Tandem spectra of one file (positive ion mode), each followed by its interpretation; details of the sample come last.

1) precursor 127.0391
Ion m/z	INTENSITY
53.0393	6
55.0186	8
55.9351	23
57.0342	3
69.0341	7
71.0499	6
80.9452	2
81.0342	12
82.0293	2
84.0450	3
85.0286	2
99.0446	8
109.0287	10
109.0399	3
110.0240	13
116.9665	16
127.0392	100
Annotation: Composition C6H7O3+; not identified further. Likely class: Pyrans. tR 0.4 min.
Peak formulas, by exact mass: m/z 127.0392 precursor; m/z 109.0287 C6H5O2+ (H2O lost); m/z 99.0446 C5H7O2+ (CO lost); m/z 85.0286 C4H5O2+ (C2H2O lost); m/z 81.0342 C5H5O+ (CH2O2 lost); m/z 71.0499 C4H7O+ (C2O2 lost); m/z 69.0341 C4H5O+ (C2H2O2 lost); m/z 57.0342 C3H5O+ (C3H2O2 lost); m/z 55.0186 C3H3O+ (C3H4O2 lost); m/z 53.0393 C4H5+ (C2H2O3 lost)

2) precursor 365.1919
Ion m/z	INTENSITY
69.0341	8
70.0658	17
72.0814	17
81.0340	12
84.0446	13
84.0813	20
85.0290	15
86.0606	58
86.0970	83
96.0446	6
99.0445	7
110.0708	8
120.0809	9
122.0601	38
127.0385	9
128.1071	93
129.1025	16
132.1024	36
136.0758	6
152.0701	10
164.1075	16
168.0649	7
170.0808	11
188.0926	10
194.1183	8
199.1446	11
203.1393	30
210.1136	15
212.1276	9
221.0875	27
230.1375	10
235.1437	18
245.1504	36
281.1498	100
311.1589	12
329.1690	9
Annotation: C15H29N2O8+; most likely C15H28N2O8 as [M+H]+. No structure assigned. Likely class: Carboxylic acids and derivatives. A better scan would help confirm this. tR 0.5 min.
Peak formulas, by exact mass: m/z 281.1498 C14H21N2O4+ (CH8O4 lost); m/z 245.1504 C11H21N2O4+ (C4H8O4 lost); m/z 235.1437 C13H19N2O2+ (C2H10O6 lost); m/z 212.1276 C11H18NO3+ (C4H11NO5 lost); m/z 203.1393 C9H19N2O3+ (C6H10O5 lost); m/z 199.1446 C10H19N2O2+ (C5H10O6 lost); m/z 194.1183 C11H16NO2+ (C4H13NO6 lost); m/z 188.0926 C8H14NO4+ (C7H15NO4 lost); m/z 170.0808 C8H12NO3+ (C7H17NO5 lost); m/z 164.1075 C10H14NO+; m/z 152.0701 C8H10NO2+; m/z 136.0758 C8H10NO+; m/z 132.1024 C6H14NO2+; m/z 129.1025 C6H13N2O+; m/z 128.1071 C7H14NO+; m/z 127.0385 C6H7O3+; m/z 122.0601 C7H8NO+; m/z 120.0809 C8H10N+; m/z 99.0445 C5H7O2+; m/z 96.0446 C5H6NO+; m/z 86.0970 C5H12N+; m/z 86.0606 C4H8NO+; m/z 85.0290 C4H5O2+; m/z 84.0813 C5H10N+; m/z 84.0446 C4H6NO+; m/z 81.0340 C5H5O+; m/z 72.0814 C4H10N+; m/z 70.0658 C4H8N+; m/z 69.0341 C4H5O+

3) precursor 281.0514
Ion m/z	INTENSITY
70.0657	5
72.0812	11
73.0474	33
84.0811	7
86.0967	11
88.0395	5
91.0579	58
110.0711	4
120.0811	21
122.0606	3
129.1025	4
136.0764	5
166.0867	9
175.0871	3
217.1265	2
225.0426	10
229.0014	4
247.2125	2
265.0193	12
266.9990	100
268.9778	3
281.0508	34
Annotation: Reads as siloxane background ion. tR 0.5 min.

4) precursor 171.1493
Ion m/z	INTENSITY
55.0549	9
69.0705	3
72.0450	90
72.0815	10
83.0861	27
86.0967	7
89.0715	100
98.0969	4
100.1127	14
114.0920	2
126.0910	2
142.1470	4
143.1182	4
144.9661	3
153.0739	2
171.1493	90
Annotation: C9H19N2O+; most likely C9H18N2O as [M+H]+. No structure assigned. tR 0.5 min.
Peak formulas, by exact mass: m/z 171.1493 precursor; m/z 143.1182 C7H15N2O+ (C2H4 lost); m/z 100.1127 C6H14N+ (C3H5NO lost); m/z 98.0969 C6H12N+ (C3H7NO lost); m/z 89.0715 C3H9N2O+ (C6H10 lost); m/z 86.0967 C5H12N+ (C4H7NO lost); m/z 83.0861 C6H11+ (C3H8N2O lost); m/z 72.0815 C4H10N+ (C5H9NO lost); m/z 72.0450 C3H6NO+ (C6H13N lost); m/z 55.0549 C4H7+ (C5H12N2O lost)
Candidates for C9H18N2O [M+H]+, with the chance of each: 3-Cyclohexyl-1,1-dimethylurea, CN(C)C(=O)NC1CCCCC1, p=27%; other, p=73%

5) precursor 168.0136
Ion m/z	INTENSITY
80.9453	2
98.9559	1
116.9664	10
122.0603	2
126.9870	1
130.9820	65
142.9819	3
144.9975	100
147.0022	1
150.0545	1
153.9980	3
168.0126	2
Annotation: Reads as inorganic or metal-containing ion. A better scan would help confirm this. tR 0.5 min.

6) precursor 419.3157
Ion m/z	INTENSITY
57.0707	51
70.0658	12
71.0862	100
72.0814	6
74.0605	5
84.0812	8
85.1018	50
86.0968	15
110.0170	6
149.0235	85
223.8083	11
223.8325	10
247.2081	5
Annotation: Small ions: 86.0968 C5H12N+, 85.1018 C6H13+, 84.0812 C5H10N+, 74.0605 C3H8NO+, 72.0814 C4H10N+, 71.0862 C5H11+, 70.0658 C4H8N+. No confident formula. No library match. tR 0.5 min.

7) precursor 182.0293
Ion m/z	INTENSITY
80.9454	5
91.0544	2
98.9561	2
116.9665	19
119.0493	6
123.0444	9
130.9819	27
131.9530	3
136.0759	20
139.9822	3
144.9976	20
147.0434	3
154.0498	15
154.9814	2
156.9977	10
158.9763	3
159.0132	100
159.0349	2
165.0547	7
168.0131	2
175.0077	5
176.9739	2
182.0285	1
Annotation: Reads as inorganic or metal-containing ion. A better scan would help confirm this. tR 0.5 min.

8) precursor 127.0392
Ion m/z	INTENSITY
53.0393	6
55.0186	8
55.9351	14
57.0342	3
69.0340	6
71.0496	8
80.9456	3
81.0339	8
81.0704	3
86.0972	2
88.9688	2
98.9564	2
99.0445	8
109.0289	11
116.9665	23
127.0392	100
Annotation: Composition C6H7O3+; not identified further. Likely class: Pyrans. tR 0.5 min.
Peak formulas, by exact mass: m/z 127.0392 precursor; m/z 109.0289 C6H5O2+ (H2O lost); m/z 99.0445 C5H7O2+ (CO lost); m/z 81.0339 C5H5O+ (CH2O2 lost); m/z 71.0496 C4H7O+ (C2O2 lost); m/z 69.0340 C4H5O+ (C2H2O2 lost); m/z 57.0342 C3H5O+ (C3H2O2 lost); m/z 55.0186 C3H3O+ (C3H4O2 lost); m/z 53.0393 C4H5+ (C2H2O3 lost)

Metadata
Organisms in the study include: Botrytis cinerea, Bacillus subtilis
MS platform: Q Exactive HF
This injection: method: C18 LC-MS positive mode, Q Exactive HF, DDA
Project: Botrytis-Bacillus - Interaction
